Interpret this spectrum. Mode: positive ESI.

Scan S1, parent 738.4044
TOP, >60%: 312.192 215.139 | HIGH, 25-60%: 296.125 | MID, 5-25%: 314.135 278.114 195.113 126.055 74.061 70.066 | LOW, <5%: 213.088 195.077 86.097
By mass alone: 74.061 C3H8NO+, 70.066 C4H8N+. Commonly read as 70.066 (proline immonium), though other structures fit. It comes off at 9.5 min.

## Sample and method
Organism or sample type: Mus musculus
Instrument: Q-Exactive
Study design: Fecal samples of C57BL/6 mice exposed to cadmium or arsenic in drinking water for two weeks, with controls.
Time: 2 weeks exposure
Medium: drinking water
Material: feces
Strain: C57BL/6
Method: nanoLC Q-Exactive positive DDA
Title: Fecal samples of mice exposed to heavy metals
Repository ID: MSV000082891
